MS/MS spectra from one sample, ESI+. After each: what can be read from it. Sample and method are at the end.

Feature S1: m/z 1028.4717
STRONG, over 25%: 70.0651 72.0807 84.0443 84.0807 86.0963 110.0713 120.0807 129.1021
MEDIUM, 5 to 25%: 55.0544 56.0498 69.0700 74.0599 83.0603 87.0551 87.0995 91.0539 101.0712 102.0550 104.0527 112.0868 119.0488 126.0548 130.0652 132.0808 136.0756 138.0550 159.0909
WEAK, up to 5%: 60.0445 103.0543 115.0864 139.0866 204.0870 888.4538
Small ions: 159.0909 C10H11N2+, 138.0550 C7H8NO2+, 136.0756 C8H10NO+, 132.0808 C9H10N+, 130.0652 C9H8N+, 129.1021 C6H13N2O+, 126.0548 C6H8NO2+, 120.0807 C8H10N+, 112.0868 C5H10N3+, 110.0713 C5H8N3+, 102.0550 C4H8NO2+, 101.0712 C4H9N2O+, 91.0539 C7H7+, 87.0551 C3H7N2O+, 86.0963 C5H12N+, 84.0807 C5H10N+, 84.0443 C4H6NO+, 83.0603 C4H7N2+, 74.0599 C3H8NO+, 72.0807 C4H10N+, 70.0651 C4H8N+, 69.0700 C5H9+, 56.0498 C3H6N+, 55.0544 C4H7+. Eluted at 5.2 min.

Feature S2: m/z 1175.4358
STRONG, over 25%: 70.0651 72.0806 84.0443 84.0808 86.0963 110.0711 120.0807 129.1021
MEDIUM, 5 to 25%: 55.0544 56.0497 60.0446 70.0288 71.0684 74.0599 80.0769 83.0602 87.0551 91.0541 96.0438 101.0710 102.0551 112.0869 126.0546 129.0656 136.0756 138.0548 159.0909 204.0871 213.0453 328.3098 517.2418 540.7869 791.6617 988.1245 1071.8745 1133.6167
Small ions: 138.0548 C7H8NO2+, 136.0756 C8H10NO+, 129.1021 C6H13N2O+, 129.0656 C5H9N2O2+, 126.0546 C6H8NO2+, 120.0807 C8H10N+, 112.0869 C5H10N3+, 110.0711 C5H8N3+, 102.0551 C4H8NO2+, 101.0710 C4H9N2O+, 91.0541 C7H7+, 87.0551 C3H7N2O+, 86.0963 C5H12N+, 84.0808 C5H10N+, 84.0443 C4H6NO+, 83.0602 C4H7N2+, 74.0599 C3H8NO+, 72.0806 C4H10N+, 70.0651 C4H8N+, 70.0288 C3H4NO+, 60.0446 C2H6NO+, 56.0497 C3H6N+, 55.0544 C4H7+. Eluted at 5.2 min.

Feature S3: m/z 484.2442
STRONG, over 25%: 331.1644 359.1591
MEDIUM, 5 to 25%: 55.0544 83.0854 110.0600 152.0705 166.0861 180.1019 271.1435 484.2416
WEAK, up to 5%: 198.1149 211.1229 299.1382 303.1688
Likely formula C26H33N3O6 ([M+H]+, ion C26H34N3O6+). Eluted at 5.2 min.
Peak formulas, by exact mass: m/z 55.0544 C4H7+; m/z 83.0854 C6H11+; m/z 110.0600 C6H8NO+; m/z 152.0705 C8H10NO2+; m/z 166.0861 C9H12NO2+; m/z 180.1019 C10H14NO2+; m/z 211.1229 C14H15N2+; m/z 271.1435 C16H19N2O2+; m/z 299.1382 C17H19N2O3+ loss of C9H15NO3; m/z 331.1644 C18H23N2O4+ loss of C8H11NO2; m/z 359.1591 C19H23N2O5+ loss of C7H11NO; m/z 484.2416 precursor

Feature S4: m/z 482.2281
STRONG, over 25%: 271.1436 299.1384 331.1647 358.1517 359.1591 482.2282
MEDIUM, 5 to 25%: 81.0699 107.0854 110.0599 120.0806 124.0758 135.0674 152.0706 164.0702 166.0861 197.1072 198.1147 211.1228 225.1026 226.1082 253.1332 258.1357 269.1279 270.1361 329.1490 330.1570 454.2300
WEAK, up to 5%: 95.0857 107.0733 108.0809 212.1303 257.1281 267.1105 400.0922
Tentative formulas, best first: C26H32N3O6+ (score 0.56, explains 96%). If right, neutral C26H31N3O6, [M+H]+. Assuming C26H32N3O6+: fragments: 359.1591 C19H23N2O5+, 331.1647 C18H23N2O4+, 329.1490 C18H21N2O4+, 299.1384 C17H19N2O3+, 271.1436 C16H19N2O2+, 269.1279 C16H17N2O2+, 257.1281 C15H17N2O2+, 253.1332 C16H17N2O+, 225.1026 C14H13N2O+, 211.1228 C14H15N2+, 197.1072 C13H13N2+, 166.0861 C9H12NO2+, 164.0702 C9H10NO2+, 152.0706 C8H10NO2+, 124.0758 C7H10NO+, 120.0806 C8H10N+, 110.0599 C6H8NO+, 108.0809 C7H10N+, 107.0854 C8H11+, 95.0857 C7H11+, 81.0699 C6H9+. Eluted at 5.2 min.

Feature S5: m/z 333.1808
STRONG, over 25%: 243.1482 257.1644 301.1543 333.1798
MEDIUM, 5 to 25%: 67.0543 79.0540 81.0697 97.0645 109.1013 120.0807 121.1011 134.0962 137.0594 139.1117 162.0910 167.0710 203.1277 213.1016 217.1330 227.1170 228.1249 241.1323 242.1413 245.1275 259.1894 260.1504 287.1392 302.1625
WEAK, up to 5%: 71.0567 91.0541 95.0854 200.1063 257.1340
Tentative composition C18H25N2O4+. Eluted at 5.2 min.
Peak formulas, by exact mass: m/z 67.0543 C5H7+; m/z 79.0540 C6H7+; m/z 81.0697 C6H9+; m/z 91.0541 C7H7+; m/z 95.0854 C7H11+; m/z 97.0645 C6H9O+; m/z 109.1013 C8H13+; m/z 120.0807 C8H10N+; m/z 121.1011 C9H13+; m/z 134.0962 C9H12N+ loss of C9H13NO4; m/z 137.0594 C8H9O2+ loss of C10H16N2O2; m/z 139.1117 C9H15O+ loss of C9H10N2O3; m/z 162.0910 C10H12NO+ loss of C8H13NO3; m/z 167.0710 C9H11O3+ loss of C9H14N2O; m/z 200.1063 C13H14NO+ loss of C5H11NO3; m/z 203.1277 C10H19O4+ loss of C8H6N2; m/z 213.1016 C13H13N2O+ loss of C5H12O3; m/z 217.1330 C13H17N2O+ loss of C5H8O3; m/z 227.1170 C14H15N2O+ loss of C4H10O3; m/z 243.1482 C15H19N2O+ loss of C3H6O3; m/z 245.1275 C14H17N2O2+ loss of C4H8O2; m/z 257.1644 C16H21N2O+ loss of C2H4O3; m/z 287.1392 C16H19N2O3+ loss of C2H6O; m/z 301.1543 C17H21N2O3+ loss of CH4O; m/z 302.1625 C17H22N2O3+•; m/z 333.1798 precursor

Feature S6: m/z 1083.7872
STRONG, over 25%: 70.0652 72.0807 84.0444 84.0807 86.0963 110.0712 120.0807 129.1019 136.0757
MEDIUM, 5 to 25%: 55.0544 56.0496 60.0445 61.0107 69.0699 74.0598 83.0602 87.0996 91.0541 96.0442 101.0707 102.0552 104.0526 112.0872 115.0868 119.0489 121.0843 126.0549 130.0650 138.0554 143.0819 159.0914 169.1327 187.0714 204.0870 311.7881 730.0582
Small ions: 159.0914 C10H11N2+, 143.0819 C6H11N2O2+, 138.0554 C7H8NO2+, 136.0757 C8H10NO+, 130.0650 C9H8N+, 129.1019 C6H13N2O+, 126.0549 C6H8NO2+, 120.0807 C8H10N+, 115.0868 C5H11N2O+, 112.0872 C5H10N3+, 110.0712 C5H8N3+, 102.0552 C4H8NO2+, 101.0707 C4H9N2O+, 96.0442 C5H6NO+, 91.0541 C7H7+, 86.0963 C5H12N+, 84.0807 C5H10N+, 84.0444 C4H6NO+, 83.0602 C4H7N2+, 74.0598 C3H8NO+, 72.0807 C4H10N+, 70.0652 C4H8N+, 69.0699 C5H9+, 60.0445 C2H6NO+, 56.0496 C3H6N+, 55.0544 C4H7+. Eluted at 5.2 min.

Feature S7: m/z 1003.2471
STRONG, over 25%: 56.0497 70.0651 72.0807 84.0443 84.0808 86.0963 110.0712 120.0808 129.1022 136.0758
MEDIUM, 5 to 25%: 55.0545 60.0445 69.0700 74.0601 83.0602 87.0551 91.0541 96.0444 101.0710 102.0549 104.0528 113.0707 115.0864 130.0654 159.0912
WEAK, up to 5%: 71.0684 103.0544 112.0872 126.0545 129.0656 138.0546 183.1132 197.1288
Small ions: 159.0912 C10H11N2+, 136.0758 C8H10NO+, 130.0654 C9H8N+, 129.1022 C6H13N2O+, 120.0808 C8H10N+, 115.0864 C5H11N2O+, 113.0707 C5H9N2O+, 110.0712 C5H8N3+, 102.0549 C4H8NO2+, 101.0710 C4H9N2O+, 96.0444 C5H6NO+, 91.0541 C7H7+, 87.0551 C3H7N2O+, 86.0963 C5H12N+, 84.0808 C5H10N+, 84.0443 C4H6NO+, 83.0602 C4H7N2+, 74.0601 C3H8NO+, 72.0807 C4H10N+, 70.0651 C4H8N+, 69.0700 C5H9+, 60.0445 C2H6NO+, 56.0497 C3H6N+, 55.0545 C4H7+. Eluted at 5.2 min.

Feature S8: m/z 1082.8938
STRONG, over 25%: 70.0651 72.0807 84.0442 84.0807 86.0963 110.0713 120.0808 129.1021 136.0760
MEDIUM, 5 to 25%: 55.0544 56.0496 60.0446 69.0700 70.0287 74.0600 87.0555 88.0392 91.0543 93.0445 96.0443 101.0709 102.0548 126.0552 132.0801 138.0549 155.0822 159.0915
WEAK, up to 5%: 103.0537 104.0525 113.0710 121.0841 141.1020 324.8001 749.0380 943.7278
Small ions: 159.0915 C10H11N2+, 138.0549 C7H8NO2+, 136.0760 C8H10NO+, 132.0801 C9H10N+, 129.1021 C6H13N2O+, 126.0552 C6H8NO2+, 120.0808 C8H10N+, 110.0713 C5H8N3+, 102.0548 C4H8NO2+, 101.0709 C4H9N2O+, 96.0443 C5H6NO+, 93.0445 C5H5N2+, 91.0543 C7H7+, 88.0392 C3H6NO2+, 87.0555 C3H7N2O+, 86.0963 C5H12N+, 84.0807 C5H10N+, 84.0442 C4H6NO+, 74.0600 C3H8NO+, 72.0807 C4H10N+, 70.0651 C4H8N+, 70.0287 C3H4NO+, 69.0700 C5H9+, 60.0446 C2H6NO+, 56.0496 C3H6N+, 55.0544 C4H7+. Eluted at 5.2 min.

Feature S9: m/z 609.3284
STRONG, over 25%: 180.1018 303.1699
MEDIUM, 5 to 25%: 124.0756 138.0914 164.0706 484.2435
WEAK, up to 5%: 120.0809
Likely formula C33H44N4O7 ([M+H]+, ion C33H45N4O7+). Likely class: Tetrapyrroles and derivatives. Eluted at 5.2 min.
Peak formulas, by exact mass: m/z 120.0809 C8H10N+; m/z 124.0756 C7H10NO+; m/z 138.0914 C8H12NO+; m/z 164.0706 C9H10NO2+; m/z 180.1018 C10H14NO2+; m/z 303.1699 C17H23N2O3+; m/z 484.2435 C26H34N3O6+ loss of C7H11NO
Candidates for C33H44N4O7 [M+H]+, with the chance of each: CCC1=C(C)C(Cc2[nH]c(Cc3[nH]c(CC4NC(=O)C(C)=C4CCO)c(C)c3CCC(=O)O)c(CCC(=O)O)c2C)NC1=O 30%; CC=C1C(=O)NC(Cc2[nH]c(Cc3[nH]c(=CC4NC(=O)C(C)C4CC)c(=CO)c3CCC(=O)O)c(CCC(=O)O)c2C)C1C 4%; CCC1C(=O)NC(Cc2[nH]c(Cc3[nH]c(C=C4NC(=O)C(C)C4CC)c(C)c3CCC(=O)O)c(CCC(=O)O)c2C)C1=CO 4%; none of these 62%

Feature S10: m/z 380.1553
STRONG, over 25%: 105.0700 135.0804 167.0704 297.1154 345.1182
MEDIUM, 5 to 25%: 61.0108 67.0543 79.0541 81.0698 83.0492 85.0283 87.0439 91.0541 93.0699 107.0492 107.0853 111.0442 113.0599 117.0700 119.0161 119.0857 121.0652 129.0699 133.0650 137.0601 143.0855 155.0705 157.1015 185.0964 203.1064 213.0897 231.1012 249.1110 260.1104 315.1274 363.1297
Precursor loses H2O + NH3 to 345.1182. Small ions: 167.0704 C9H11O3+, 157.1015 C12H13+, 155.0705 C8H11O3+, 143.0855 C11H11+, 137.0601 C8H9O2+, 135.0804 C9H11O+, 129.0699 C10H9+, 121.0652 C8H9O+, 119.0857 C9H11+, 117.0700 C9H9+, 113.0599 C6H9O2+, 111.0442 C6H7O2+, 107.0853 C8H11+, 107.0492 C7H7O+, 105.0700 C8H9+, 93.0699 C7H9+, 91.0541 C7H7+, 87.0439 C4H7O2+, 85.0283 C4H5O2+, 83.0492 C5H7O+, 81.0698 C6H9+, 79.0541 C6H7+, 67.0543 C5H7+. Eluted at 5.2 min.

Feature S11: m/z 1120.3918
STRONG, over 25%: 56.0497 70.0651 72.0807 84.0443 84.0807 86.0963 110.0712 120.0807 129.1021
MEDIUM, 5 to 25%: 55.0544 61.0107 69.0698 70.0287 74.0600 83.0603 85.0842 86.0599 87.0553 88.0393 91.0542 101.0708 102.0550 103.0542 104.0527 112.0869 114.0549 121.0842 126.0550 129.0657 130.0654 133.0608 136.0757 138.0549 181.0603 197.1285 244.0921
Small ions: 138.0549 C7H8NO2+, 136.0757 C8H10NO+, 130.0654 C9H8N+, 129.1021 C6H13N2O+, 129.0657 C5H9N2O2+, 126.0550 C6H8NO2+, 120.0807 C8H10N+, 114.0549 C5H8NO2+, 112.0869 C5H10N3+, 110.0712 C5H8N3+, 103.0542 C8H7+, 102.0550 C4H8NO2+, 101.0708 C4H9N2O+, 91.0542 C7H7+, 88.0393 C3H6NO2+, 87.0553 C3H7N2O+, 86.0963 C5H12N+, 86.0599 C4H8NO+, 84.0807 C5H10N+, 84.0443 C4H6NO+, 83.0603 C4H7N2+, 74.0600 C3H8NO+, 72.0807 C4H10N+, 70.0651 C4H8N+, 70.0287 C3H4NO+, 69.0698 C5H9+, 56.0497 C3H6N+, 55.0544 C4H7+. Eluted at 5.3 min.

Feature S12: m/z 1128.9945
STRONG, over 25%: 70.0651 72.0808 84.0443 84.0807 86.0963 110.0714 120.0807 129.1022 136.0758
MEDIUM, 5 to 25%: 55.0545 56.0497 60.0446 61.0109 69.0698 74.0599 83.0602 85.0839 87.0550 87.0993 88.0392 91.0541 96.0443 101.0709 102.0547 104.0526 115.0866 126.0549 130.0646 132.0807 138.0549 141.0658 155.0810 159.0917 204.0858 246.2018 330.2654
Small ions: 159.0917 C10H11N2+, 155.0810 C7H11N2O2+, 141.0658 C6H9N2O2+, 138.0549 C7H8NO2+, 136.0758 C8H10NO+, 132.0807 C9H10N+, 130.0646 C9H8N+, 129.1022 C6H13N2O+, 126.0549 C6H8NO2+, 120.0807 C8H10N+, 115.0866 C5H11N2O+, 110.0714 C5H8N3+, 102.0547 C4H8NO2+, 101.0709 C4H9N2O+, 96.0443 C5H6NO+, 91.0541 C7H7+, 88.0392 C3H6NO2+, 87.0550 C3H7N2O+, 86.0963 C5H12N+, 84.0807 C5H10N+, 84.0443 C4H6NO+, 83.0602 C4H7N2+, 74.0599 C3H8NO+, 72.0808 C4H10N+, 70.0651 C4H8N+, 69.0698 C5H9+, 60.0446 C2H6NO+, 56.0497 C3H6N+, 55.0545 C4H7+. Eluted at 5.3 min.

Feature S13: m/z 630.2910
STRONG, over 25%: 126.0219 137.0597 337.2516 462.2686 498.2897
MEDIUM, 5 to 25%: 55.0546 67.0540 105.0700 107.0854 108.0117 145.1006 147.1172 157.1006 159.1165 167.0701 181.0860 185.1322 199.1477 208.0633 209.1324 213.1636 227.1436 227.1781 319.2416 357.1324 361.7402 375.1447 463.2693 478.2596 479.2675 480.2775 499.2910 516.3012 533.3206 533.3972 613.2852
Small ions: 159.1165 C12H15+, 157.1006 C12H13+, 147.1172 C11H15+, 145.1006 C11H13+, 137.0597 C8H9O2+, 107.0854 C8H11+, 105.0700 C8H9+, 67.0540 C5H7+, 55.0546 C4H7+. Eluted at 5.3 min.

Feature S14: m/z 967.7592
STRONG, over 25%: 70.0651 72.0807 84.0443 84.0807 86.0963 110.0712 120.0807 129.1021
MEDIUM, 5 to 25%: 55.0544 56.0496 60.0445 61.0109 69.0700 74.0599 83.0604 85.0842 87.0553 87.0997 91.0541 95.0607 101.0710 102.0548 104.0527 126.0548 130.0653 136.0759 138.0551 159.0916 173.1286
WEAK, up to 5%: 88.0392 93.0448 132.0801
Small ions: 173.1286 C8H17N2O2+, 159.0916 C10H11N2+, 138.0551 C7H8NO2+, 136.0759 C8H10NO+, 130.0653 C9H8N+, 129.1021 C6H13N2O+, 126.0548 C6H8NO2+, 120.0807 C8H10N+, 110.0712 C5H8N3+, 102.0548 C4H8NO2+, 101.0710 C4H9N2O+, 95.0607 C5H7N2+, 91.0541 C7H7+, 87.0553 C3H7N2O+, 86.0963 C5H12N+, 84.0807 C5H10N+, 84.0443 C4H6NO+, 83.0604 C4H7N2+, 74.0599 C3H8NO+, 72.0807 C4H10N+, 70.0651 C4H8N+, 69.0700 C5H9+, 60.0445 C2H6NO+, 56.0496 C3H6N+, 55.0544 C4H7+. Eluted at 5.3 min.

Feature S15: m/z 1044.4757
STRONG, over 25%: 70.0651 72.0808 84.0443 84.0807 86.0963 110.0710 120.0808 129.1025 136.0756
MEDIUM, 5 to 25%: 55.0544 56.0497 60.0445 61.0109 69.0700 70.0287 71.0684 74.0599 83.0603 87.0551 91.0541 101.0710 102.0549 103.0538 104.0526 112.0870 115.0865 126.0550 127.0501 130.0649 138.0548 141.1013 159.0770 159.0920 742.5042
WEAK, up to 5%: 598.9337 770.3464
Small ions: 159.0920 C10H11N2+, 138.0548 C7H8NO2+, 136.0756 C8H10NO+, 130.0649 C9H8N+, 129.1025 C6H13N2O+, 127.0501 C5H7N2O2+, 126.0550 C6H8NO2+, 120.0808 C8H10N+, 115.0865 C5H11N2O+, 112.0870 C5H10N3+, 110.0710 C5H8N3+, 103.0538 C8H7+, 102.0549 C4H8NO2+, 101.0710 C4H9N2O+, 91.0541 C7H7+, 87.0551 C3H7N2O+, 86.0963 C5H12N+, 84.0807 C5H10N+, 84.0443 C4H6NO+, 83.0603 C4H7N2+, 74.0599 C3H8NO+, 72.0808 C4H10N+, 70.0651 C4H8N+, 70.0287 C3H4NO+, 69.0700 C5H9+, 60.0445 C2H6NO+, 56.0497 C3H6N+, 55.0544 C4H7+. Eluted at 5.3 min.

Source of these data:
Source: Mus musculus
Instrument: Q Exactive
Dataset: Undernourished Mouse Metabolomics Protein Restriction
